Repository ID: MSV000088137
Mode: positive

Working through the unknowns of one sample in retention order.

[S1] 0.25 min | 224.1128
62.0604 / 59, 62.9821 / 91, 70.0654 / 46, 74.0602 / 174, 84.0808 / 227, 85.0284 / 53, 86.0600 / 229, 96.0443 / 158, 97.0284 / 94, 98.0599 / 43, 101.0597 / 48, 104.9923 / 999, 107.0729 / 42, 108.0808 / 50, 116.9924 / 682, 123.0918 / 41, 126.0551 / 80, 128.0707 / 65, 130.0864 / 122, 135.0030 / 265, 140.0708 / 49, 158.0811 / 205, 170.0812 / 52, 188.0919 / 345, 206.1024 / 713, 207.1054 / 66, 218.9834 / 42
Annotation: Mass differences fit H2O to 206.1024, 2 H2O to 188.0919. Fragments: 206.1024 C8H16NO5+, 188.0919 C8H14NO4+, 86.0600 C4H8NO+. Ion C8H18NO6+, likely [M+H]+ of C8H17NO6; structure open. Class: Organooxygen compounds. (p = 0.94)

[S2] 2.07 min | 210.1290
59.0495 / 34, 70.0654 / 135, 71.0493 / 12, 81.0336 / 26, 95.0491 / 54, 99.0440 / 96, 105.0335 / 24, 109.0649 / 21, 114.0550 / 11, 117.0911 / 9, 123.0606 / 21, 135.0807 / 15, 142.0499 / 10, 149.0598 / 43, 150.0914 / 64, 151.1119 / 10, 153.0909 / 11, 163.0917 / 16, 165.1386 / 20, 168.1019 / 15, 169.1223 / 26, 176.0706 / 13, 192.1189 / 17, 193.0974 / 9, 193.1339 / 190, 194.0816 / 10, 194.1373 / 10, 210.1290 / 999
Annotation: Ion C12H17FNO+, likely [M+H]+ of C12H16FNO; structure open. A better scan would help confirm this. (p = 0.85).
Structure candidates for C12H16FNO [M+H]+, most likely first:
15% [(3S,4R)-4-(4-fluorophenyl)piperidin-3-yl]methanol, OCC1CNCCC1c1ccc(F)cc1
85% something else

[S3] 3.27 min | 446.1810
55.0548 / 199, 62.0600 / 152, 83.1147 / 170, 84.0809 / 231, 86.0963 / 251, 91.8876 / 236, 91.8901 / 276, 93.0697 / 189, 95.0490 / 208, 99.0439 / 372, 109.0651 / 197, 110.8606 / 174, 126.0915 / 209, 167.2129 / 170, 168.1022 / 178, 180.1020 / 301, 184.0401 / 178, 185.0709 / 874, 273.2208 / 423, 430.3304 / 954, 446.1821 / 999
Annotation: Fragments with one fitting formula: 126.0915 C7H12NO+, 109.0651 C7H9O+, 99.0439 C5H7O2+, 95.0490 C6H7O+, 93.0697 C7H9+, 86.0963 C5H12N+, 84.0809 C5H10N+, 55.0548 C4H7+. Possible markers: 86.0963 (leucine or isoleucine immonium), 84.0809 (lysine or pipecolate immonium).

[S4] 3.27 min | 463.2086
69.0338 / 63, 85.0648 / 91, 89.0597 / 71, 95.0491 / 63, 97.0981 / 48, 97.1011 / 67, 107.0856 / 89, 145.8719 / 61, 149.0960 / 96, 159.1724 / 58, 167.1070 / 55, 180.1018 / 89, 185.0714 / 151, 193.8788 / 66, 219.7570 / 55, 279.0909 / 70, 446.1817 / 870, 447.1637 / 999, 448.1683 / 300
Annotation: Mass differences fit NH3 to 446.1817. Main product ions: 446.1817 C24H24N5O4+, 185.0714 C11H9N2O+. Ion C24H27N6O4+, likely [M+NH4]+ of C24H23N5O4; structure open. Some main peaks are unassigned, so the spectrum may be mixed.

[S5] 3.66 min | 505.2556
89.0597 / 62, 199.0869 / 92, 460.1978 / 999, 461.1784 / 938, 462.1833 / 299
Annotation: Mass differences fit C2H7N to 460.1978. Fragment formulas: 460.1978 C25H26N5O4+, 199.0869 C12H11N2O+. Tentative composition C27H33N6O4+. Some main peaks are unassigned, so the spectrum may be mixed.

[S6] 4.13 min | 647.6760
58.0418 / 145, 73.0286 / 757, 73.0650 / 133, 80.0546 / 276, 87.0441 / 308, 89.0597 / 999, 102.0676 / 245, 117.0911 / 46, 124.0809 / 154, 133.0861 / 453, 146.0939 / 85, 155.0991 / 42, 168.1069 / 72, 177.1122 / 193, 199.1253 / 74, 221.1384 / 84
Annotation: Fragments with one fitting formula: 133.0861 C6H13O3+, 89.0597 C4H9O2+, 87.0441 C4H7O2+, 73.0650 C4H9O+, 73.0286 C3H5O2+. Possible markers: 133.0861 (polyethylene glycol unit), 89.0597 (polyethylene glycol unit).
